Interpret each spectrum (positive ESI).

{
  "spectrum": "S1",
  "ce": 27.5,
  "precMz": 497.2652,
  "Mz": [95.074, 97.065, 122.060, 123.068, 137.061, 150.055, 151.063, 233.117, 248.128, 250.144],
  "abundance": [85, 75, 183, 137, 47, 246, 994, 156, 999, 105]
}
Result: Fragments with one fitting formula: 122.060 C7H8NO+, 97.065 C6H9O+.

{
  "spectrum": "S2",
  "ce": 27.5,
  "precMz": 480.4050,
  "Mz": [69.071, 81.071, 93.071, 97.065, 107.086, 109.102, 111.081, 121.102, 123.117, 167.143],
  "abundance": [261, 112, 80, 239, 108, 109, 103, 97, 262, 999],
  "ion": ["C5H9+", "C6H9+", "C7H9+", "C6H9O+", "C8H11+", "C8H13+", "C7H11O+", "C9H13+", "C9H15+", "C11H19O+"]
}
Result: Tentative composition C29H54NO4+.

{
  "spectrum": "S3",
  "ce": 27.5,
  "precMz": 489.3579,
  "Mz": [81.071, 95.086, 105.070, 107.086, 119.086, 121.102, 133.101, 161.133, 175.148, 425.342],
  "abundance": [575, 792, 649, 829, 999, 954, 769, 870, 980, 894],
  "ion": ["C6H9+", "C7H11+", "C8H9+", "C8H11+", "C9H11+", "C9H13+", "C10H13+", "C12H17+", "C13H19+", "C29H45O2+"]
}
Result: Ion C30H49O5+, likely [M+H]+ of C30H48O5; structure open.
Possible structures for C30H48O5 [M+H]+ (probability): Asiatic Acid, CC1CCC2(C(=O)O)CCC3(C)C(=CCC4C5(C)CC(O)C(O)C(C)(CO)C5CCC43C)C2C1C: 8%; bayogenin, CC1(C)CCC2(C(=O)O)CCC3(C)C(=CCC4C5(C)CC(O)C(O)C(C)(CO)C5CCC43C)C2C1: 5%; not listed: 87%

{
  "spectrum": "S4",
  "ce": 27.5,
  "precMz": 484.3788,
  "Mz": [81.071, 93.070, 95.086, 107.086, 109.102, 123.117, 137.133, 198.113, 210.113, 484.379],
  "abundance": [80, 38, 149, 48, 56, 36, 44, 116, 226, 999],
  "ion": ["C6H9+", "C7H9+", "C7H11+", "C8H11+", "C8H13+", "C9H15+", "C10H17+", "C10H16NO3+", "C11H16NO3+", "C31H50NO3+ (precursor)"]
}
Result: Tentative composition C31H50NO3+.

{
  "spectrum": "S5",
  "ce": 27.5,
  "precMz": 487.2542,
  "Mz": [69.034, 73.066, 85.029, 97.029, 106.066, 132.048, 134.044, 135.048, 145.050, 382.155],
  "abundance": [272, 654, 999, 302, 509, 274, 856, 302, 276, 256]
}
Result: Ion formula C24H39O10+; adduct and structure open.

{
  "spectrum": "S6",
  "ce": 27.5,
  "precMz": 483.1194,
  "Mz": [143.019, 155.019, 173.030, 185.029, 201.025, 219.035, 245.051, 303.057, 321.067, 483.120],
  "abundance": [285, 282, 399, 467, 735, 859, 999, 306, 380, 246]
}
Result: Neutral losses: C6H10O5 to 321.067, C6H12O6 to 303.057. Tentative formulas, best first: C22H24N2NaO7S+ (96% of fragment height).

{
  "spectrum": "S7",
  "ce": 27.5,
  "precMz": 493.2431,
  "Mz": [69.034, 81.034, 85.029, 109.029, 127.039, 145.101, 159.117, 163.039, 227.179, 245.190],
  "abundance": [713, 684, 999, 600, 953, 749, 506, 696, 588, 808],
  "ion": ["C4H5O+", "C5H5O+", "C4H5O2+", "C6H5O2+", "C6H7O3+", "C11H13+", "C12H15+", "C9H7O3+", "C17H23+", "C17H25O+"]
}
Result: Tentative composition C26H37O9+.

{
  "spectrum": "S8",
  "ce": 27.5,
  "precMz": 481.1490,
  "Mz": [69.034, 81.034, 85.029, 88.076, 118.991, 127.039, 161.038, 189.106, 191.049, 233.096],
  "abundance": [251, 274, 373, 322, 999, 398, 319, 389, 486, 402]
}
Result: Fragments with one fitting formula: 127.039 C6H7O3+, 88.076 C4H10NO+, 85.029 C4H5O2+. Tentative formulas, best first: C18H29N2O11S+ (87% of fragment height).

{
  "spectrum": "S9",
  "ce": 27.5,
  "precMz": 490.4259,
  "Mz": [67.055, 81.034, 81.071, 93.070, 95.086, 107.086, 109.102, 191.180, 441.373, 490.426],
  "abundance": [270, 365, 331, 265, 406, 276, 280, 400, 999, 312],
  "ion": ["C5H7+", "C5H5O+", "C6H9+", "C7H9+", "C7H11+", "C8H11+", "C8H13+", "C14H23+", "C30H49O2+", "C31H56NO3+ (precursor)"]
}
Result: Ion C31H56NO3+, likely [M+NH4]+ of C31H52O3; structure open.

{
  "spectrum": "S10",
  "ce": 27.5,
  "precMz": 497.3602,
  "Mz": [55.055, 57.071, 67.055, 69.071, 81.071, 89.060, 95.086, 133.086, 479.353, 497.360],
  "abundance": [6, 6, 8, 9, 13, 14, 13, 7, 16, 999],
  "ion": ["C4H7+", "C4H9+", "C5H7+", "C5H9+", "C6H9+", "", "C7H11+", "", "", "C30H50NaO4+ (precursor)"]
}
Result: Tentative composition C30H50NaO4+.

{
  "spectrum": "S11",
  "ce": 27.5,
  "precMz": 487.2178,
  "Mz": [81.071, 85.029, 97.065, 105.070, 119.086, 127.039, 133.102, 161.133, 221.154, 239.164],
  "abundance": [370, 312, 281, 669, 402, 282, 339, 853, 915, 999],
  "ion": ["C6H9+", "C4H5O2+", "C6H9O+", "C8H9+", "C9H11+", "C6H7O3+", "C10H13+", "C12H17+", "C14H21O2+", "C14H23O3+"]
}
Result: Ion C23H35O11+, likely [M+H]+ of C23H34O11; structure open.

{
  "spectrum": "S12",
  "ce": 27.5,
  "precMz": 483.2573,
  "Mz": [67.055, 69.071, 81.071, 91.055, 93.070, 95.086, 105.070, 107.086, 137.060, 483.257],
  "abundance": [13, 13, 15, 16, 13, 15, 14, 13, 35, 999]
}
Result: Fragments with one fitting formula: 137.060 C8H9O2+, 107.086 C8H11+, 105.070 C8H9+, 95.086 C7H11+, 93.070 C7H9+, 91.055 C7H7+, 81.071 C6H9+.

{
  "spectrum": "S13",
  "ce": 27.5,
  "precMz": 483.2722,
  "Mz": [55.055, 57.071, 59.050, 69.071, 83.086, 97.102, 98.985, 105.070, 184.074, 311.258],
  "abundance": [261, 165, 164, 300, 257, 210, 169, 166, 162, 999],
  "ion": ["C4H7+", "C4H9+", "C3H7O+", "C5H9+", "C6H11+", "C7H13+", "H4O4P+", "C8H9+", "C9H12O4+•", "C19H35O3+"]
}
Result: Ion C22H44O9P+, likely [M+H]+ of C22H43O9P; structure open. Class: Glycerophospholipids.

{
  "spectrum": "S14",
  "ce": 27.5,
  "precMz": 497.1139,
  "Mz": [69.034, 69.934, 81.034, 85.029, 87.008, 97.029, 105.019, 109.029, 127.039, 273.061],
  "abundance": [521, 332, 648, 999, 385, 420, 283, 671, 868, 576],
  "ion": ["C4H5O+", "", "C5H5O+", "C4H5O2+", "C3H3O3+", "C5H5O2+", "C3H5O4+", "C6H5O2+", "C6H7O3+", "C11H13O8+"]
}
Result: Tentative composition C18H25O16+.

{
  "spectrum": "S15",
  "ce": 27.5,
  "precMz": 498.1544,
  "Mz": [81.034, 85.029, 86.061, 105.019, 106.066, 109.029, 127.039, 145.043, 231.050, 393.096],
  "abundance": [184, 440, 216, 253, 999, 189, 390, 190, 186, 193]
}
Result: Fragments with one fitting formula: 127.039 C6H7O3+, 109.029 C6H5O2+, 106.066 C7H8N+, 105.019 C3H5O4+, 86.061 C4H8NO+, 85.029 C4H5O2+.

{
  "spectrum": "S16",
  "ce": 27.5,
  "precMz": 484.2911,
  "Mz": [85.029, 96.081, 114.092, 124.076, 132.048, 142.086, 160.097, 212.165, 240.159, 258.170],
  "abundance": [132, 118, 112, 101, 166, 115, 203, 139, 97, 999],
  "ion": ["C4H5O2+", "C6H10N+", "C6H12NO+", "C7H10NO+", "", "C7H12NO2+", "C7H14NO3+", "C12H22NO2+", "C13H22NO3+", "C13H24NO4+"]
}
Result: Tentative composition C25H42NO8+.
Possible structures for C25H38O8 [M+NH4]+ (probability): CC1(C(=O)OC2OC(CO)C(O)C(O)C2O)CCCC2(C)C3CCC4CC3(CCC12)CC4=O: 11%; not listed: 89%

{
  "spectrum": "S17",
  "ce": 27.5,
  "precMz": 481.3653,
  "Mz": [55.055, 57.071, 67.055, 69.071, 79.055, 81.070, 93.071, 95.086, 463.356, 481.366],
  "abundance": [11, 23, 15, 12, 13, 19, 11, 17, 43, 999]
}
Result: Neutral losses: H2O to 463.356. Fragments with one fitting formula: 95.086 C7H11+, 81.070 C6H9+, 79.055 C6H7+.

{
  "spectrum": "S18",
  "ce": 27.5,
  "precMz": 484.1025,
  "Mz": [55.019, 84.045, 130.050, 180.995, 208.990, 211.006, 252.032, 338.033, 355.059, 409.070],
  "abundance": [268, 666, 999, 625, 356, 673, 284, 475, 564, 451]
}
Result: Fragments with one fitting formula: 130.050 C5H8NO3+, 84.045 C4H6NO+. Tentative formulas, best first: C19H22N3O10S+ (95% of fragment height).

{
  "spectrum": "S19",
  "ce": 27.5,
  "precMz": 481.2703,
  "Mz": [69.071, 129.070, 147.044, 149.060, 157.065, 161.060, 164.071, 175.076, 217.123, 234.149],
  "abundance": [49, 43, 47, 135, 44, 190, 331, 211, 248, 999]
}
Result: Tentative formulas, best first: C28H37N2O5+ (90% of fragment height).

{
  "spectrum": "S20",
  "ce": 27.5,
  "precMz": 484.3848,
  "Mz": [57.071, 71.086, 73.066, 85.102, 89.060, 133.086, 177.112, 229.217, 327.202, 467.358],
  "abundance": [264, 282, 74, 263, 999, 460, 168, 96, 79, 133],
  "ion": ["C4H9+", "C5H11+", "C4H9O+", "C6H13+", "C4H9O2+", "C6H13O3+", "C8H17O4+", "C14H29O2+", "C14H31O8+", "C24H51O8+"]
}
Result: Tentatively CCCCCCCCCCOCCOCCOCCOCCOCCOCCOCCO or a related isomer (C24H50O8, [M+NH4]+). Class: Organooxygen compounds.
Possible structures for C24H50O8 [M+NH4]+ (probability): CCCCCCCCCCOCCOCCOCCOCCOCCOCCOCCO: 67%; not listed: 33%

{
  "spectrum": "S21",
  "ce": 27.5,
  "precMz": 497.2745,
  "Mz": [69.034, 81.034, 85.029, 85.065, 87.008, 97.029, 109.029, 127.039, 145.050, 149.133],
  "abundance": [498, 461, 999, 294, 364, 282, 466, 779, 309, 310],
  "ion": ["C4H5O+", "C5H5O+", "C4H5O2+", "C5H9O+", "C3H3O3+", "C5H5O2+", "C6H5O2+", "C6H7O3+", "C6H9O4+", "C11H17+"]
}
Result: Ion C26H41O9+, likely [M+H]+ of C26H40O9; structure open.
Possible structures for C26H40O9 [M+H]+ (probability): O=C(O)CC(=O)OCC1OC(OC2CCC3C(CCC4C5CCCC5CCC34)C2)C(O)C(O)C1O (in silico): 19%; not listed: 81%

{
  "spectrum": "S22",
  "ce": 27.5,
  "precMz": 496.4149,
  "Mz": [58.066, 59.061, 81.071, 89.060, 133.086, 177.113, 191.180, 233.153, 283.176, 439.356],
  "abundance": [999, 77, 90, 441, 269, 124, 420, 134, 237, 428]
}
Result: Fragments with one fitting formula: 133.086 C6H13O3+, 89.060 C4H9O2+, 81.071 C6H9+.

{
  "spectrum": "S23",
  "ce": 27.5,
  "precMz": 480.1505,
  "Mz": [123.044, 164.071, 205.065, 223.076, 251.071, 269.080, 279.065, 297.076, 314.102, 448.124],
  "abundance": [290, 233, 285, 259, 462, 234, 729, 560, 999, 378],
  "ion": ["C7H7O2+", "C9H10NO2+", "C15H9O+", "C15H11O2+", "C16H11O3+", "", "", "C17H13O5+", "C17H16NO5+", "C21H22NO10+"]
}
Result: Tentative composition C22H26NO11+.

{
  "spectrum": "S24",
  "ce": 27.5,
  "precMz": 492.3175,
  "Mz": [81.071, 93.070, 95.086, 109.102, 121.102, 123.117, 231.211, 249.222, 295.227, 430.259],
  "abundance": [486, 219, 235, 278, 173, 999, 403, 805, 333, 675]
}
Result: Fragments with one fitting formula: 123.117 C9H15+, 121.102 C9H13+, 109.102 C8H13+, 95.086 C7H11+, 93.070 C7H9+. Tentative formulas, best first: C25H50NO4S2+ (83% of fragment height).

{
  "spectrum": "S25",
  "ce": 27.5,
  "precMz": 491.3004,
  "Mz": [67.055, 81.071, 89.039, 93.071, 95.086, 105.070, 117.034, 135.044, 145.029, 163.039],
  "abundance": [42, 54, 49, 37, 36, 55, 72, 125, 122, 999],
  "ion": ["C5H7+", "C6H9+", "C7H5+", "", "", "C8H9+", "C8H5O+", "C8H7O2+", "C9H5O2+", "C9H7O3+"]
}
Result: Tentative composition C28H43O7+.

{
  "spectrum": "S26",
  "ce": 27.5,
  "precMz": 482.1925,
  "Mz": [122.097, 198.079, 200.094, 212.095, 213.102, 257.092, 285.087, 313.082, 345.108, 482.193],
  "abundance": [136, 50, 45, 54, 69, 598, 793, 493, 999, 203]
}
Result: Tentative formulas, best first: C25H28N3O7+ (95% of fragment height). Top candidate: [M+H]+ of C25H27N3O7. Under C25H28N3O7+: peaks explained: 345.108 C17H17N2O6+, 313.082 C16H13N2O5+, 285.087 C15H13N2O4+, 257.092 C14H13N2O3+, 213.102 C13H13N2O+, 122.097 C8H12N+.

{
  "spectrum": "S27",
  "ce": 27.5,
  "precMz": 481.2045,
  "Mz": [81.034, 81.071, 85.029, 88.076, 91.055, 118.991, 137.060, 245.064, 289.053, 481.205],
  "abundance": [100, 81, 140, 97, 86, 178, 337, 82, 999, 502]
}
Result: Fragments with one fitting formula: 91.055 C7H7+, 88.076 C4H10NO+, 81.034 C5H5O+.

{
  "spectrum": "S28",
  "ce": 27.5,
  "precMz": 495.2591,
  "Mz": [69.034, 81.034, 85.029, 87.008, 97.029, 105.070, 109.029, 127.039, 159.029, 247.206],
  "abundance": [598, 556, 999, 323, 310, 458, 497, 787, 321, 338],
  "ion": ["C4H5O+", "C5H5O+", "C4H5O2+", "C3H3O3+", "C5H5O2+", "C8H9+", "C6H5O2+", "C6H7O3+", "C6H7O5+", "C17H27O+"]
}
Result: Tentative composition C26H39O9+.

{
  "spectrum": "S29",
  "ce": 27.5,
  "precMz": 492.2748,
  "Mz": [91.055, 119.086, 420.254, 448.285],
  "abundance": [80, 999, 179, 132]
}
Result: Neutral losses: CO2 to 448.285. Tentative formulas, best first: C30H38NO5+ (75% of fragment height). Top candidate: [M+H]+ of C30H37NO5. Under C30H38NO5+: fragments: 448.285 C29H38NO3+, 420.254 C27H34NO3+, 119.086 C9H11+, 91.055 C7H7+.

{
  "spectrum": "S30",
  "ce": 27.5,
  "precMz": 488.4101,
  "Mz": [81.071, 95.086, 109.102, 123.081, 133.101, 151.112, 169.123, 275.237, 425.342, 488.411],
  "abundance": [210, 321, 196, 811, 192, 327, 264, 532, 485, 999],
  "ion": ["C6H9+", "C7H11+", "C8H13+", "C8H11O+", "C10H13+", "C10H15O+", "C10H17O2+", "C19H31O+", "C29H45O2+", "C31H54NO3+ (precursor)"]
}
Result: Tentative composition C31H54NO3+.

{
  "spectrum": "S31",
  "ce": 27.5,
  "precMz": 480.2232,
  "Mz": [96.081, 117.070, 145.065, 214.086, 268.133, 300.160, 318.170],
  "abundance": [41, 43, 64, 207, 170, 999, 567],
  "ion": ["C6H10N+", "C9H9+", "C10H9O+", "C13H12NO2+", "C17H18NO2+", "C18H22NO3+", "C18H24NO4+"]
}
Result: Ion C24H34NO9+, likely [M+H]+ of C24H33NO9; structure open.

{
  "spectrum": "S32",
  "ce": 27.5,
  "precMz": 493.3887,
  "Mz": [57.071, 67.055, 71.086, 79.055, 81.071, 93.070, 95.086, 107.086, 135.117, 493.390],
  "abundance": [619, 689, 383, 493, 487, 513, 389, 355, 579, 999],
  "ion": ["C4H9+", "C5H7+", "C5H11+", "C6H7+", "C6H9+", "C7H9+", "C7H11+", "C8H11+", "C10H15+", "C30H53O5+ (precursor)"]
}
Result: Tentative composition C30H53O5+.

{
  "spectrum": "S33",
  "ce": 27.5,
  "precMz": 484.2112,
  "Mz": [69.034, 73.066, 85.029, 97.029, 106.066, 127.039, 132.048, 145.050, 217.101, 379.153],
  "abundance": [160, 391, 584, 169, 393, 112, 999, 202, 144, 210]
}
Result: Fragments with one fitting formula: 145.050 C6H9O4+, 127.039 C6H7O3+, 106.066 C7H8N+, 97.029 C5H5O2+, 85.029 C4H5O2+. Tentative formulas, best first: C22H34N3O7S+ (64% of fragment height).

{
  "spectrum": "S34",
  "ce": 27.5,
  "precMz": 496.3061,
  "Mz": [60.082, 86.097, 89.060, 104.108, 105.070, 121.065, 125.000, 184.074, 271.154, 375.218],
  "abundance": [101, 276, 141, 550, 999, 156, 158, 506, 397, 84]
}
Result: Tentative formulas, best first: C30H42NO5+ (82% of fragment height). Under C30H42NO5+: assigned ions: 375.218 C22H31O5+, 271.154 C14H23O5+, 121.065 C8H9O+, 105.070 C8H9+, 104.108 C5H14NO+, 86.097 C5H12N+, 60.082 C3H10N+.

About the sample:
Species named by the depositors: Adiantum capillus-veneris
MS platform: Q Exactive
Project: Reference metabolome of Adiantum capillus-veneris, several tissues, redundant spectra removed
